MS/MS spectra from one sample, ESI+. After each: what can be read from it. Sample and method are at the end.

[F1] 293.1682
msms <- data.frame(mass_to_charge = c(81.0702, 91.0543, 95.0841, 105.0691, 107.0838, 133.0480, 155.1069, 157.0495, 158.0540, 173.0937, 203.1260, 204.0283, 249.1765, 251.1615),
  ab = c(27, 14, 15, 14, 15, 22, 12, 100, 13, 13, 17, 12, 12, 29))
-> Small ions: 105.0691 C8H9+, 91.0543 C7H7+, 81.0702 C6H9+. RT = 425 s

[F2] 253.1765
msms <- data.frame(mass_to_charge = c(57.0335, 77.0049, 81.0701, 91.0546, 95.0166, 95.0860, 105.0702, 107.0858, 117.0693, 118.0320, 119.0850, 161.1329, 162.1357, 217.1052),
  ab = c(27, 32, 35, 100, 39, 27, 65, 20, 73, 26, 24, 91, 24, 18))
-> Fragments: 161.1329 C12H17+, 117.0693 C9H9+, 105.0702 C8H9+, 91.0546 C7H7+. Tentative composition C15H25O3+. Estimated probability 0.80. RT = 429 s

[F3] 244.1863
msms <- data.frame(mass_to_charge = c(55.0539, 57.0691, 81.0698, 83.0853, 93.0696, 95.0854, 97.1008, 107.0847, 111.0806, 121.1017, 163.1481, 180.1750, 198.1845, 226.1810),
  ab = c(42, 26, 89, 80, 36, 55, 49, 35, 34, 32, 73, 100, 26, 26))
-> No confident match or formula. RT = 430 s

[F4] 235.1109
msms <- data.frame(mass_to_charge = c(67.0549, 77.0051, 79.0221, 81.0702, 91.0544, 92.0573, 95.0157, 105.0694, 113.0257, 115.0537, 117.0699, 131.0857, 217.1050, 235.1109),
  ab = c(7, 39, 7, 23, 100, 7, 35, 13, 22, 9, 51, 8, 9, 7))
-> Small ions: 131.0857 C10H11+, 117.0699 C9H9+, 115.0537 C9H7+, 91.0544 C7H7+, 81.0702 C6H9+. RT = 431 s

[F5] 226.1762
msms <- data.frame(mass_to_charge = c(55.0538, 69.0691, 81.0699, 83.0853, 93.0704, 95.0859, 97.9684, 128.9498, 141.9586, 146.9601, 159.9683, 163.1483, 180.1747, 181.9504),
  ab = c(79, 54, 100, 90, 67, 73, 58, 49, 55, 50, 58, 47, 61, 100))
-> Unknown. RT = 437 s

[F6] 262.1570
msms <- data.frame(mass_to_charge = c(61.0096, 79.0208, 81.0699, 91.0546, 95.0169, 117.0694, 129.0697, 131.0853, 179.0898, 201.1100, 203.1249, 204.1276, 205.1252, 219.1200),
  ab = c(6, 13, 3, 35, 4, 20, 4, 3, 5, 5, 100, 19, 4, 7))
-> Small ions: 117.0694 C9H9+, 91.0546 C7H7+. RT = 439 s

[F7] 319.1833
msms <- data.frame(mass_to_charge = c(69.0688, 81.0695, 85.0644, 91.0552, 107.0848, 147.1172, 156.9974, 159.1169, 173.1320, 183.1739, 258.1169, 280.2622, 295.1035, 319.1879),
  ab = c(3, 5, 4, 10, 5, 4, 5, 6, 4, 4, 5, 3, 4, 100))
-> Small ions: 173.1320 C13H17+, 159.1169 C12H15+, 147.1172 C11H15+, 107.0848 C8H11+, 81.0695 C6H9+. RT = 446 s

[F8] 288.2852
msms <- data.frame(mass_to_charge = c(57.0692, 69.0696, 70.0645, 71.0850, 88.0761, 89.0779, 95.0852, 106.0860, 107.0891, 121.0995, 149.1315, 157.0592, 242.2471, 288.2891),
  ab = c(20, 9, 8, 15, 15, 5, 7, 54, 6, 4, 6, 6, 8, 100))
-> Small ions: 88.0761 C4H10NO+, 71.0850 C5H11+, 70.0645 C4H8N+, 69.0696 C5H9+, 57.0692 C4H9+. RT = 449 s

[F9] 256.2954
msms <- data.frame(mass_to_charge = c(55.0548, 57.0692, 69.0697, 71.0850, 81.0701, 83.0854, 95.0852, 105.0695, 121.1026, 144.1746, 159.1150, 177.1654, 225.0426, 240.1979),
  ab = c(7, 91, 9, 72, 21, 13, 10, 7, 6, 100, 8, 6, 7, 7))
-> Fragments: 144.1746 C9H22N+, 71.0850 C5H11+, 57.0692 C4H9+. Tentative composition C17H38N+. Estimated probability 0.80. RT = 457 s

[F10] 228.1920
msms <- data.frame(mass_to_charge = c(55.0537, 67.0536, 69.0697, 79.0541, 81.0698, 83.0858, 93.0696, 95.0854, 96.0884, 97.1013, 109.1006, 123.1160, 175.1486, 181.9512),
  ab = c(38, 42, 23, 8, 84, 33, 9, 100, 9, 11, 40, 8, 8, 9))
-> No confident match or formula. RT = 460 s

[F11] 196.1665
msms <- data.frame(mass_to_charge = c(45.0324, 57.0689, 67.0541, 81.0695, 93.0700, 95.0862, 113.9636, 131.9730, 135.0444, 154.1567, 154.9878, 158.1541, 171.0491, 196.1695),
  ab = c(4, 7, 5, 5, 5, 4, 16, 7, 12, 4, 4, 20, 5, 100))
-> Mass differences fit C2H2O to 154.1567. Small ions: 158.1541 C9H20NO+, 57.0689 C4H9+. RT = 468 s

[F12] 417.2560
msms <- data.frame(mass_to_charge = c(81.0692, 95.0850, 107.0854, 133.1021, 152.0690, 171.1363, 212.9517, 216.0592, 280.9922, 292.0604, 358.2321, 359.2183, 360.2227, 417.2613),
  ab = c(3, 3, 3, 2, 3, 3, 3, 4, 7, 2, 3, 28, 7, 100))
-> Small ions: 107.0854 C8H11+, 95.0850 C7H11+, 81.0692 C6H9+. RT = 476 s

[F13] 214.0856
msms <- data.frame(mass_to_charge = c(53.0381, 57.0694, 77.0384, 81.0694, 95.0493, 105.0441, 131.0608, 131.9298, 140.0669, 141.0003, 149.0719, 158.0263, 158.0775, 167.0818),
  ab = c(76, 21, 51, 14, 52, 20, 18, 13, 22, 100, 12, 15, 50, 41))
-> Small ions: 105.0441 C6H5N2+, 95.0493 C6H7O+, 77.0384 C6H5+, 57.0694 C4H9+, 53.0381 C4H5+. RT = 478 s

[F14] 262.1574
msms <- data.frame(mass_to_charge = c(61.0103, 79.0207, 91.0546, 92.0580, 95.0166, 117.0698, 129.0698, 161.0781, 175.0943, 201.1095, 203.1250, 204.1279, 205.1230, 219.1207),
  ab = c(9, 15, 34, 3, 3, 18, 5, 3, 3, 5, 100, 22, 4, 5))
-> Small ions: 117.0698 C9H9+, 91.0546 C7H7+. RT = 488 s

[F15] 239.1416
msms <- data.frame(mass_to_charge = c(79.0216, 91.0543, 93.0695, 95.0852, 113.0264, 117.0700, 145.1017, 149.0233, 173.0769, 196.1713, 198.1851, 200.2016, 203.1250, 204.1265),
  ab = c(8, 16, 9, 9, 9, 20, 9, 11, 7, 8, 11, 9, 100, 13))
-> Small ions: 145.1017 C11H13+, 117.0700 C9H9+, 95.0852 C7H11+, 93.0695 C7H9+, 91.0543 C7H7+. RT = 489 s

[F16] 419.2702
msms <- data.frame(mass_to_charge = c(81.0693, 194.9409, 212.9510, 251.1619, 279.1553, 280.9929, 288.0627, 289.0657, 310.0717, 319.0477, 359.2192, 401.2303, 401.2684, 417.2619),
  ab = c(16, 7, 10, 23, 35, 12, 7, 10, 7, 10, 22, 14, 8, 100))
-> Small ions: 81.0693 C6H9+. RT = 492 s

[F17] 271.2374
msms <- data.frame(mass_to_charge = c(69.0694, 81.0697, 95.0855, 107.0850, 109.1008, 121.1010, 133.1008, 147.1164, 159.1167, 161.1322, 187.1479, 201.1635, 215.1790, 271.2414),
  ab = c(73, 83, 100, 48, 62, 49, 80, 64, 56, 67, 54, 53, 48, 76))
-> Tentative composition C20H31+. Estimated probability 0.80. RT = 525 s

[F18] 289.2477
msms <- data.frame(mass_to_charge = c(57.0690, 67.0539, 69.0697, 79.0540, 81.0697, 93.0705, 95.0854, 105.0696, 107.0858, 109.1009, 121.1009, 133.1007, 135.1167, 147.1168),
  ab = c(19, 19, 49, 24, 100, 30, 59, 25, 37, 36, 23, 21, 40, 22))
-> Main product ions: 95.0854 C7H11+, 81.0697 C6H9+. Tentative composition C20H33O+. Estimated probability 0.80. RT = 531 s

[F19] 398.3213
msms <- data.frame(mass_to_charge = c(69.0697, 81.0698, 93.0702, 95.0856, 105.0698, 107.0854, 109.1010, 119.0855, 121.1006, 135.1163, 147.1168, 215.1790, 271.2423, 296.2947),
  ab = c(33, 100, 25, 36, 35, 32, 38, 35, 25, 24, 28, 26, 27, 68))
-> Ranked ion formulas (unconfirmed): C23H44NO4+ (score 0.52, explains 100%). Under C23H44NO4+: fragments: 296.2947 C19H38NO+, 119.0855 C9H11+, 109.1010 C8H13+, 105.0698 C8H9+, 95.0856 C7H11+, 81.0698 C6H9+. RT = 535 s

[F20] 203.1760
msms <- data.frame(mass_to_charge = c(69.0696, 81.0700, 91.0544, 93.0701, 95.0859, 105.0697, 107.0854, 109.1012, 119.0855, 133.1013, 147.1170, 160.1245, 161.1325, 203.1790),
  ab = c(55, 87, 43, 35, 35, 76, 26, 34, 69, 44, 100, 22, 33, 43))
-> Small ions: 109.1012 C8H13+, 95.0859 C7H11+, 81.0700 C6H9+, 69.0696 C5H9+. RT = 543 s

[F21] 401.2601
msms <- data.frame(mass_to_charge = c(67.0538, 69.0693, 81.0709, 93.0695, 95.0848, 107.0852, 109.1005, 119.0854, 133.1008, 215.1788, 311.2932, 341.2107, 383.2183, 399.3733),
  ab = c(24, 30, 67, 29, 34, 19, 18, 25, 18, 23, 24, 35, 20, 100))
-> Small ions: 119.0854 C9H11+, 95.0848 C7H11+, 93.0695 C7H9+, 69.0693 C5H9+, 67.0538 C5H7+. RT = 552 s

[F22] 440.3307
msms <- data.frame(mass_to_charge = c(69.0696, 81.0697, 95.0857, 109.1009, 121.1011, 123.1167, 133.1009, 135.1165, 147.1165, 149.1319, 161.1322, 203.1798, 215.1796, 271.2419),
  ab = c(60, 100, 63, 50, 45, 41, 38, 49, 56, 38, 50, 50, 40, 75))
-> Small ions: 147.1165 C11H15+, 109.1009 C8H13+, 95.0857 C7H11+, 81.0697 C6H9+, 69.0696 C5H9+. Ranked ion formulas (unconfirmed): C29H46NS+ (score 0.10, explains 96%). RT = 562 s

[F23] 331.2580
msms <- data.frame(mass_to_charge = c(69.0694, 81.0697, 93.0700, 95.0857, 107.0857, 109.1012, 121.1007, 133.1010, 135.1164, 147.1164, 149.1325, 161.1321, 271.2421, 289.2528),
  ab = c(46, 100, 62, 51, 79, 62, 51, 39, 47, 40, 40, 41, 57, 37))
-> Fragments: 109.1012 C8H13+, 107.0857 C8H11+, 93.0700 C7H9+, 81.0697 C6H9+. Ion C22H35O2+, likely [M+H]+ of C22H34O2; structure open. Estimated probability 0.82. RT = 574 s

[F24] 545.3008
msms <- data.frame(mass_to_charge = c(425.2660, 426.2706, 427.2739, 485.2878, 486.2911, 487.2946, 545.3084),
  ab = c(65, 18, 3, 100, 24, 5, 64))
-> Tentative composition C29H46NaO8+. Estimated probability 0.53. RT = 578 s.
Structure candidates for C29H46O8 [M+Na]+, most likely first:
  COC(=O)CCC(C)C1CCC2C3C(O)C(O)C4CC(OC(C)=O)CCC4(C)C3CC(OC(C)=O)C12C 0.14
  COCOC1CCC2(C)C(C1)CC(OC(C)=O)C1C2CC(OC(C)=O)C2(C)C1CCC2C1(C)OCCO1 0.06
  COC(=O)CCC(C)C1CCC2C3C(OC(C)=O)CC4CC(O)CC(O)C4(C)C3CC(OC(C)=O)C12C 0.05
  COC(=O)CCC(C)C1(O)CCC2C3C(OC(C)=O)CC4(O)CC(OC(C)=O)CCC4(C)C3CCC21C 0.04
  other 0.71

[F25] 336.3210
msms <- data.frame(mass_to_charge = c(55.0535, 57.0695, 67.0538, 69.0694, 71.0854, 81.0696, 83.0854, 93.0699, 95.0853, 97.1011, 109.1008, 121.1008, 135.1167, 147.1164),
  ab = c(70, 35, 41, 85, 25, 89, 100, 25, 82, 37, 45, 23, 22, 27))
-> Fragment formulas: 83.0854 C6H11+, 81.0696 C6H9+, 69.0694 C5H9+. A weak lead: FA 22:2 amide, C22H41NO, [M+H]+. Estimated probability 0.91. RT = 590 s

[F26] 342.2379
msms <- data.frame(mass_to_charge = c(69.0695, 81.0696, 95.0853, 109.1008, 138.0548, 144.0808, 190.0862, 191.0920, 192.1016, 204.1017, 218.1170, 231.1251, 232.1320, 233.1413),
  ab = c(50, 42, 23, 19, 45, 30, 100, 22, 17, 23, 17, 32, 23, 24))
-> Fragment formulas: 190.0862 C11H12NO2+, 69.0695 C5H9+. Tentative composition C22H32NO2+. Estimated probability 0.66. RT = 599 s

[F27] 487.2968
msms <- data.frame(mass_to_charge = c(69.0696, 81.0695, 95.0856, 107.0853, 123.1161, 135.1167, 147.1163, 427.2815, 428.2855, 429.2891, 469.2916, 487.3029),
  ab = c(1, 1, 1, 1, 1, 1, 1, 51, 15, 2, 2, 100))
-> Tentative composition C27H44NaO6+. This ion alone may not settle the call. Estimated probability 0.66. RT = 601 s

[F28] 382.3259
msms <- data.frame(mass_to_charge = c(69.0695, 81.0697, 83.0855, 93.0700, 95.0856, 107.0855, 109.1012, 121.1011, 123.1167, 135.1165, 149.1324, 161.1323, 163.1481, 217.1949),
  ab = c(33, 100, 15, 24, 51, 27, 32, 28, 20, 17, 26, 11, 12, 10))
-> Fragments: 109.1012 C8H13+, 95.0856 C7H11+, 81.0697 C6H9+, 69.0695 C5H9+. Ion C23H44NO3+, likely [M+NH4]+ of C23H40O3; structure open. Class: Prenol lipids. Estimated probability 0.86. RT = 607 s

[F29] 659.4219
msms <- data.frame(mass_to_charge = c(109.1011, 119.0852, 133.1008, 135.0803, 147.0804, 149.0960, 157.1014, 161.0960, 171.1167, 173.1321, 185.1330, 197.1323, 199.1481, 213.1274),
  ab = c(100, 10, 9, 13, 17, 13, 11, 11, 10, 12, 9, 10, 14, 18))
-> Assigned ions: 213.1274 C15H17O+, 147.0804 C10H11O+, 109.1011 C8H13+. Likely Fucoxanthin, CC(=O)OC1CC(C)(C)C(=C=CC(C)=CC=CC(C)=CC=CC=C(C)C=CC=C(C)C(=O)CC23OC2(C)CC(O)CC3(C)C)C(C)(O)C1 (C42H58O6, [M+H]+). Class: Prenol lipids. Estimated probability 0.86. RT = 622 s.
Structure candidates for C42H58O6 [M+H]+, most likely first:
  Fucoxanthin, CC(=O)OC1CC(C)(C)C(=C=CC(C)=CC=CC(C)=CC=CC=C(C)C=CC=C(C)C(=O)CC23OC2(C)CC(O)CC3(C)C)C(C)(O)C1 0.86
  other 0.14

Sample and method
Organism: Taonia atomaria
Acquired on: LCMS q-Tof
Preparation in this study: Fronds dipped 5 s in methanol; UHPLC (Kinetex phenylhexyl) with Bruker QToF Impact II, positive ESI; XCMS processing.
Material: algal surface extract
Extract: methanol, 5 s dip
Title: Taonia atomaria surface metabolome 2017 monitoring
Repository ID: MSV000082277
